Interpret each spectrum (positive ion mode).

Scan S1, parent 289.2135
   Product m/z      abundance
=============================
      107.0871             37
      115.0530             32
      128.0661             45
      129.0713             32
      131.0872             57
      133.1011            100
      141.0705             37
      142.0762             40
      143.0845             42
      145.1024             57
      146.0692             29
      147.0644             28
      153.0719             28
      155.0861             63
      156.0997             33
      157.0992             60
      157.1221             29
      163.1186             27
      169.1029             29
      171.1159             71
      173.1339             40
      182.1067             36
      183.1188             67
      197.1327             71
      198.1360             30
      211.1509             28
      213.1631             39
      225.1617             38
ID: Ion formula probably C19H29O2+. RT = 5.0 min.
Ranked candidates for C19H28O2 [M+H]+: 9% CC12CCC3C(CC=C4C(O)CCCC43C)C1CCC2=O; 4% CC12CCC3C(CC=C4CCCC(O)C43C)C1CCC2=O; 4% CC12CCCCC1=CCC1C2CCC2(CO)C(=O)CCC12; 83% something else
Fragment ions: 107.0871 = C8H11+ (loss of C11H18O2); 115.0530 = C9H7+ (loss of C10H22O2); 129.0713 = C10H9+ (loss of C9H20O2); 133.1011 = C10H13+ (loss of C9H16O2); 141.0705 = C11H9+ (loss of C8H20O2); 143.0845 = C11H11+ (loss of C8H18O2); 145.1024 = C11H13+ (loss of C8H16O2); 155.0861 = C12H11+ (loss of C7H18O2); 157.0992 = C12H13+ (loss of C7H16O2); 157.1221 = C9H17O2+ (loss of C10H12); 171.1159 = C13H15+ (loss of C6H14O2); 173.1339 = C13H17+ (loss of C6H12O2); 213.1631 = C16H21+ (loss of C3H8O2); 225.1617 = C17H21+ (loss of C2H8O2)

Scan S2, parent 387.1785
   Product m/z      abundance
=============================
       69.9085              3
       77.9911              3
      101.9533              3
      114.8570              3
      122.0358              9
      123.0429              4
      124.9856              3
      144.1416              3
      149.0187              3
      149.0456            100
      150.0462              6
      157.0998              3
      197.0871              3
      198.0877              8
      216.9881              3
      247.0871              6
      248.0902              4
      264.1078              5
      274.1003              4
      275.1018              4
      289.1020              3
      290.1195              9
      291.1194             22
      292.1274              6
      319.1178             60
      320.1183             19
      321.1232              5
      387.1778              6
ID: Reads as siloxane background ion. RT = 5.4 min

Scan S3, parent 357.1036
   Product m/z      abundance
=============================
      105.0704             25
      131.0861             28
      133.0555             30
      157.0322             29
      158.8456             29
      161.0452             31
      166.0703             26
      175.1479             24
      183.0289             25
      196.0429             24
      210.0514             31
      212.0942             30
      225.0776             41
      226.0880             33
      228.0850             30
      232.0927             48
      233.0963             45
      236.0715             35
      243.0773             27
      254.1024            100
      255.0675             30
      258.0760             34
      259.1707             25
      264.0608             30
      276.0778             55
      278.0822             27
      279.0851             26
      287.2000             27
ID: Ion formula probably C16H16F3N2O4+. RT = 5.1 min.
Ranked candidates for C16H15F3N2O4 [M+H]+: 47% Bay K8644, COC(=O)C1=C(C)NC(C)=C([N+](=O)[O-])C1c1ccccc1C(F)(F)F; 53% something else
Fragment ions: 133.0555 = C5H7F2N2+; 210.0514 = C11H7F3N+ (loss of C5H9NO4); 258.0760 = C14H12NO4+ (loss of C2H4F3N); 264.0608 = C14H9F3NO+ (loss of C2H7NO3); 278.0822 = C14H13FNO4+ (loss of C2H3F2N)

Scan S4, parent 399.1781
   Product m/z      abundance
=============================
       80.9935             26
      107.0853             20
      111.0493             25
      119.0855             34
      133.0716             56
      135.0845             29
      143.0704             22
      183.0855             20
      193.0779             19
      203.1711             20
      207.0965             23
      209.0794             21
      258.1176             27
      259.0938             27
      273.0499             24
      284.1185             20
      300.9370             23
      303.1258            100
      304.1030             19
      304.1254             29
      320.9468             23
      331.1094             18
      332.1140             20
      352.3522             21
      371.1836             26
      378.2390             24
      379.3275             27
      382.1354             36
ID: Ion formula probably C21H28NaO6+. Some main peaks are unassigned, so the spectrum may be mixed. RT = 6.2 min

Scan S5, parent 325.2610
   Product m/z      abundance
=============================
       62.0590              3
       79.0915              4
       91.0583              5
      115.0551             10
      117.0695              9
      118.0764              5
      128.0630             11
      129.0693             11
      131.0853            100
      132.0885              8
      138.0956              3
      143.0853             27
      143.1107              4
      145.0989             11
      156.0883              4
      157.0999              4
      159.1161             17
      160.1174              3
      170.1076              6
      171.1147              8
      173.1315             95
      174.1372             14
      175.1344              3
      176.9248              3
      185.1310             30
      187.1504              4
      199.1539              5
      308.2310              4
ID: Ion formula probably C22H33N2+. RT = 5.9 min.
Fragment ions: 115.0551 = C9H7+; 117.0695 = C9H9+; 129.0693 = C10H9+ (loss of C12H24N2); 131.0853 = C10H11+ (loss of C12H22N2); 143.0853 = C11H11+ (loss of C11H22N2); 145.0989 = C11H13+ (loss of C11H20N2); 159.1161 = C12H15+ (loss of C10H18N2); 171.1147 = C13H15+ (loss of C9H18N2); 173.1315 = C13H17+ (loss of C9H16N2); 185.1310 = C14H17+ (loss of C8H16N2)

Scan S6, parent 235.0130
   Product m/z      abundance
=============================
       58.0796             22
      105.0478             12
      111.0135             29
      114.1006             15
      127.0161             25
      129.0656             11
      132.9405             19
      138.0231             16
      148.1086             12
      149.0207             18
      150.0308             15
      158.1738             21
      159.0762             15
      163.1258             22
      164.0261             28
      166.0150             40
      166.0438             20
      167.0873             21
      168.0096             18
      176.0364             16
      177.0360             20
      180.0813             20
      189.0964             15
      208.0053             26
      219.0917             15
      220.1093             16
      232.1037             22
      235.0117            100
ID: Ion formula probably C8H6F3N2OS+. Some main peaks are unassigned, so the spectrum may be mixed. RT = 8.4 min

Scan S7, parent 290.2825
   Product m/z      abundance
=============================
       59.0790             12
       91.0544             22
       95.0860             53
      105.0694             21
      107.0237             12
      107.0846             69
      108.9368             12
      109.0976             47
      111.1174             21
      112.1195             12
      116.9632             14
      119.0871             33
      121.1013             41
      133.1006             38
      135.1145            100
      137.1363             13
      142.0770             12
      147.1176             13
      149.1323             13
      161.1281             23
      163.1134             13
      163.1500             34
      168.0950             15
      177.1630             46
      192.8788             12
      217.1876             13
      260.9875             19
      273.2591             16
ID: Ion formula probably C20H36N+. Some main peaks are unassigned, so the spectrum may be mixed. RT = 5.1 min

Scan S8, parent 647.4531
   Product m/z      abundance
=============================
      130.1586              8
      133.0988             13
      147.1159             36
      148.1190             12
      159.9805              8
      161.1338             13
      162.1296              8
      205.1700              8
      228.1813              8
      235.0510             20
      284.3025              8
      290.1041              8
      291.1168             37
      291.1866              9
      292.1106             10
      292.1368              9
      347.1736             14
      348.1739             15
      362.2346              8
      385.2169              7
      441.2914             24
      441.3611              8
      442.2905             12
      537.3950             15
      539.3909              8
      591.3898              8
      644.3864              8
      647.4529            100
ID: Ion formula probably C42H64O3P+. A better scan would help confirm this. RT = 9.1 min

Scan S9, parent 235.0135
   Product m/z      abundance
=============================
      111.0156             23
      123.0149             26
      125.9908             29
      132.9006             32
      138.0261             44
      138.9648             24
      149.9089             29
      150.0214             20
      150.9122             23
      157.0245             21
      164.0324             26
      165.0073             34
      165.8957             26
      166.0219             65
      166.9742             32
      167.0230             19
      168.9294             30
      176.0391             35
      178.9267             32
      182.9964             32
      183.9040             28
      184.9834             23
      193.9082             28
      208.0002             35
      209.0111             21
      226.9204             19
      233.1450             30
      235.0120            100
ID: Ion formula probably C8H6F3N2OS+. Some main peaks are unassigned, so the spectrum may be mixed. RT = 9.8 min

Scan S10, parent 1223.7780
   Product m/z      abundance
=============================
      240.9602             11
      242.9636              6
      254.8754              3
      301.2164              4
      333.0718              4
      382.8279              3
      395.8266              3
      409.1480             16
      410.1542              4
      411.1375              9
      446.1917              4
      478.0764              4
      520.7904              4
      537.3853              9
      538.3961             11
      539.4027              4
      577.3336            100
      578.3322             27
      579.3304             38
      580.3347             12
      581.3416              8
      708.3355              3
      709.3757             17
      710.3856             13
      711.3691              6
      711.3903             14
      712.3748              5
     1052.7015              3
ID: The ion is C62H108KN10O12+. Another ion of the same compound would help confirm this. Some main peaks are unassigned, so the spectrum may be mixed. RT = 6.9 min

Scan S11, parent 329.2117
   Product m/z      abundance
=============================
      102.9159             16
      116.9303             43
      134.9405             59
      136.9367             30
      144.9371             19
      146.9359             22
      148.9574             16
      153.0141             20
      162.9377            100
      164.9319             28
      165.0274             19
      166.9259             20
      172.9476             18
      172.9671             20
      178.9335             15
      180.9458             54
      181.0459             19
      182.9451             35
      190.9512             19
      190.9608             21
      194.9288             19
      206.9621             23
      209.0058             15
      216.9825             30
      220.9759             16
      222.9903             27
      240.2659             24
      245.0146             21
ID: Ion formula probably C21H29O3+. Possibly formed in the source. Some main peaks are unassigned, so the spectrum may be mixed. RT = 9.2 min

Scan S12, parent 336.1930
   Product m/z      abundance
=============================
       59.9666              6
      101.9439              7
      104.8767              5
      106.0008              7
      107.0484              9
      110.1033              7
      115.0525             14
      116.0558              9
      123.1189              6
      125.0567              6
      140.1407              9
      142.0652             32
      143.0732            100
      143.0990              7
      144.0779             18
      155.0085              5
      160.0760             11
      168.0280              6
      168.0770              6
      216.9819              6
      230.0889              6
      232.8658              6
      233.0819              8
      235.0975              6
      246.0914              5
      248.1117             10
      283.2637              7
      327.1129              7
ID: Tentatively CCCCCC(O)c1cccc(OCc2ccc3ccccc3n2)c1 (C22H25NO2, [M+H]+). Class: Quinolines and derivatives. RT = 5.6 min.
Ranked candidates for C22H25NO2 [M+H]+: 58% CCCCCC(O)c1cccc(OCc2ccc3ccccc3n2)c1; 5% 1-[4-(quinolin-2-ylmethoxy)phenyl]hexan-1-ol, CCCCCC(O)c1ccc(OCc2ccc3ccccc3n2)cc1; 3% 1-[2-(quinolin-2-ylmethoxy)phenyl]hexan-1-ol, CCCCCC(O)c1ccccc1OCc1ccc2ccccc2n1; 34% something else
Fragment ions: 107.0484 = C7H7O+; 115.0525 = C9H7+; 142.0652 = C10H8N+ (loss of C12H18O2); 160.0760 = C10H10NO+ (loss of C12H16O)

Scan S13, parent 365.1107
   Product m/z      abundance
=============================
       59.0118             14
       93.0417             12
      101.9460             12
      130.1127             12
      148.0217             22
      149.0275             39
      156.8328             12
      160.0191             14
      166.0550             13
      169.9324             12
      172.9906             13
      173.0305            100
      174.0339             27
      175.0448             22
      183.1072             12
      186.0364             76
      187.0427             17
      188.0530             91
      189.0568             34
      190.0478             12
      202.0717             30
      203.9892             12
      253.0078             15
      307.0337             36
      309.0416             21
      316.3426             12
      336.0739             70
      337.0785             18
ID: Ion formula probably C21H21N2S2+. Class: Benzothiazoles. RT = 4.8 min.
Fragment ions: 101.9460 = C2NS2+; 148.0217 = C8H6NS+; 186.0364 = C11H8NS+ (loss of C10H13NS); 188.0530 = C11H10NS+ (loss of C10H11NS); 307.0337 = C17H11N2S2+ (loss of C4H10)

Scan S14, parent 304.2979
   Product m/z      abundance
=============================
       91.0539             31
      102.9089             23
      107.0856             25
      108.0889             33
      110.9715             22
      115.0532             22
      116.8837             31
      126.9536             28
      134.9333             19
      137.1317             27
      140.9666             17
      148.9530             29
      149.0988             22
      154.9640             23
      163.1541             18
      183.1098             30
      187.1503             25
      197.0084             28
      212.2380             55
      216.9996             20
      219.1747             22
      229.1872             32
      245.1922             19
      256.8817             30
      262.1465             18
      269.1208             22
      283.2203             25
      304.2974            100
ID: Tentatively Benzododecinium, CCCCCCCCCCCC[N+](C)(C)Cc1ccccc1 or a related isomer (C21H38N, [M]+). Some main peaks are unassigned, so the spectrum may be mixed. RT = 6.2 min

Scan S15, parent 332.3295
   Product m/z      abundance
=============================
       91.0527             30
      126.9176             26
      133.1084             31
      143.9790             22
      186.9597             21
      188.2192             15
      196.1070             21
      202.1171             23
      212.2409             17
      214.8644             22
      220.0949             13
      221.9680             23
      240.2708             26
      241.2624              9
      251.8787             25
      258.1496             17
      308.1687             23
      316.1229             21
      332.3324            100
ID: Ion formula probably C23H42N+. Some main peaks are unassigned, so the spectrum may be mixed. RT = 6.4 min

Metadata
Acquired on: maXis
Run type: standard
Dose: 10 µM
Extract: methanol
Dataset: NIH Pharmacologically Active Library
MassIVE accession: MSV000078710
